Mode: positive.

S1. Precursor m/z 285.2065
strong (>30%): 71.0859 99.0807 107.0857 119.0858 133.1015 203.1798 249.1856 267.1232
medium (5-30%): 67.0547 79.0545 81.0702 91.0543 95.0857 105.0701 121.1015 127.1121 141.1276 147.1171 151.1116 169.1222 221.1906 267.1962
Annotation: Ion C16H29O4+, likely [M+H]+ of C16H28O4; structure open. (p = 0.80). Retention time: 7.8 min.
Peak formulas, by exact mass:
267.1962 C16H27O3+ (H2O lost)
249.1856 C16H25O2+ (2 H2O lost)
221.1906 C15H25O+ (CH2O2 + H2O lost)
203.1798 C15H23+ (CH6O4 lost)
169.1222 C10H17O2+
151.1116 C10H15O+
147.1171 C11H15+
141.1276 C9H17O+
133.1015 C10H13+
127.1121 C8H15O+
119.0858 C9H11+
107.0857 C8H11+
105.0701 C8H9+
99.0807 C6H11O+
95.0857 C7H11+
91.0543 C7H7+
81.0702 C6H9+
79.0545 C6H7+
71.0859 C5H11+
67.0547 C5H7+

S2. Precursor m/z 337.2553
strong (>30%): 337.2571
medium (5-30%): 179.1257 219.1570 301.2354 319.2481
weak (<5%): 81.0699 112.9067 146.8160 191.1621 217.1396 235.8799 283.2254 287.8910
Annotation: Precursor loses 2 H2O to 301.2354. Low-mass fragments fit 81.0699 C6H9+. Retention time: 8.2 min.

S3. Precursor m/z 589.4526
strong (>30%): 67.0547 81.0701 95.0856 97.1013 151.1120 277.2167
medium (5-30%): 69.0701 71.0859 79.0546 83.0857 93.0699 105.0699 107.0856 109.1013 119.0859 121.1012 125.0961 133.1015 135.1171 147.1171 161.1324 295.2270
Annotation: Low-mass fragments fit 161.1324 C12H17+, 151.1120 C10H15O+, 147.1171 C11H15+, 135.1171 C10H15+, 133.1015 C10H13+, 125.0961 C8H13O+, 119.0859 C9H11+, 109.1013 C8H13+, 107.0856 C8H11+, 105.0699 C8H9+, 97.1013 C7H13+, 95.0856 C7H11+, 93.0699 C7H9+, 83.0857 C6H11+, 81.0701 C6H9+, 79.0546 C6H7+, 71.0859 C5H11+, 69.0701 C5H9+, 67.0547 C5H7+. Retention time: 8.2 min.

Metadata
Instrument: Q Exactive
Run details: extract: methanol-water 1:1; material: Tomato; method: reverse phase C18, positive ESI, Q Exactive
Title: Burger ingredients common human diet
Repository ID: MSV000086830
